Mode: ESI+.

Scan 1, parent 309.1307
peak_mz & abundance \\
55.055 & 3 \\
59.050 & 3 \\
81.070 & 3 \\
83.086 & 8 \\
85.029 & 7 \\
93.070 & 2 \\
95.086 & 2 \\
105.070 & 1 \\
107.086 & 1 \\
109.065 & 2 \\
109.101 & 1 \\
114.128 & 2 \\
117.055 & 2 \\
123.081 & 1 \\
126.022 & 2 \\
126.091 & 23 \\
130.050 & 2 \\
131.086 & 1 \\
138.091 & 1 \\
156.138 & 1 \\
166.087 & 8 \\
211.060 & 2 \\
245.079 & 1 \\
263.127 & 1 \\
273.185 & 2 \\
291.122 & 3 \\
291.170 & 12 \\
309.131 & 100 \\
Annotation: Best ion formula, uncertain: C14H22NaO6+. Another ion of the same compound would help confirm this. tR 2.6 min.

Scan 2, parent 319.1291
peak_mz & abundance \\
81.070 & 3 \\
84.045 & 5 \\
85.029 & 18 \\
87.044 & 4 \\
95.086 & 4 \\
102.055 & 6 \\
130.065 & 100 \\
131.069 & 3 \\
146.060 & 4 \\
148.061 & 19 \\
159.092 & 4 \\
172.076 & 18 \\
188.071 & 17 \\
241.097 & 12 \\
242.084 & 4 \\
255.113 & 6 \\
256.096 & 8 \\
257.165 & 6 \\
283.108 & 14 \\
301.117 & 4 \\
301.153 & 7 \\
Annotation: Tentatively 2-[3-(1H-indol-3-yl)propanoylamino]pentanedioic acid, O=C(O)CCC(NC(=O)CCc1c[nH]c2ccccc12)C(=O)O (C16H18N2O5, [M+H]+). (p = 0.59). tR 2.6 min.
Peak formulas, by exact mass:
  84.045 C4H6NO+
  85.029 C4H5O2+
  95.086 C7H11+
  102.055 C4H8NO2+
  130.065 C9H8N+ loss of C7H11NO5
  148.061 C5H10NO4+ loss of C11H9NO
  159.092 C10H11N2+ loss of C6H8O5
  172.076 C11H10NO+ loss of C5H9NO4
  188.071 C11H10NO2+ loss of C5H9NO3
  241.097 C14H13N2O2+ loss of C2H6O3
  255.113 C15H15N2O2+ loss of CH2O2 + H2O
  256.096 C15H14NO3+ loss of CH5NO2
  283.108 C16H15N2O3+ loss of 2 H2O
Possible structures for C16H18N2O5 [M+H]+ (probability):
  2-[3-(1H-indol-3-yl)propanoylamino]pentanedioic acid, O=C(O)CCC(NC(=O)CCc1c[nH]c2ccccc12)C(=O)O: 0.59
  2-(3-indol-1-ylpropanoylamino)pentanedioic acid, O=C(O)CCC(NC(=O)CCn1ccc2ccccc21)C(=O)O: 0.03
  not listed: 0.38

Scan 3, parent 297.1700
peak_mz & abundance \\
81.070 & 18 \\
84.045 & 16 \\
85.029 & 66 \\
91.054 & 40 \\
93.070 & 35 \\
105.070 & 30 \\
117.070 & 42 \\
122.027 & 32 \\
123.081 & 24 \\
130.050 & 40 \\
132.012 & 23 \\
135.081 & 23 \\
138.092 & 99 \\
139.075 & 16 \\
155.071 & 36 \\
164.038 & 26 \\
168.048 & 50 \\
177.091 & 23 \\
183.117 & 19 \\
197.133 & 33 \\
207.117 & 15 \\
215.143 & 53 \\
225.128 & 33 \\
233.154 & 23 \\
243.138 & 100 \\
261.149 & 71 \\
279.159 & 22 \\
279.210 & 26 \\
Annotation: Best ion formula, uncertain: C16H25O5+. This scan alone may not settle the call. (p = 0.81). tR 2.6 min.
Peak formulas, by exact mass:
  81.070 C6H9+
  85.029 C4H5O2+
  91.054 C7H7+
  93.070 C7H9+
  105.070 C8H9+ loss of C8H16O5
  117.070 C9H9+ loss of C7H16O5
  123.081 C8H11O+ loss of C8H14O4
  135.081 C9H11O+ loss of C7H14O4
  139.075 C8H11O2+ loss of C8H14O3
  155.071 C8H11O3+ loss of C8H14O2
  177.091 C11H13O2+ loss of C5H12O3
  183.117 C14H15+ loss of C2H10O5
  197.133 C15H17+ loss of CH8O5
  207.117 C16H15+ loss of H10O5
  215.143 C15H19O+ loss of CH6O4
  225.128 C16H17O+ loss of H8O4
  233.154 C15H21O2+ loss of CH2O2 + H2O
  243.138 C16H19O2+ loss of 3 H2O
  261.149 C16H21O3+ loss of 2 H2O
  279.159 C16H23O4+ loss of H2O

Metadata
Organism: Homo sapiens
Acquired on: Q Exactive
Study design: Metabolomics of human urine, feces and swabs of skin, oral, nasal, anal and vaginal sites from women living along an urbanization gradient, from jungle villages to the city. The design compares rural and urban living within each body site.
Sample metadata: extract: methanol; method: C18 positive ESI, Q Exactive; material: urine; clinical group: healthy
Dataset: Amerindians UrbanizationGradient
Keywords: feces, urine, skin, urban
Repository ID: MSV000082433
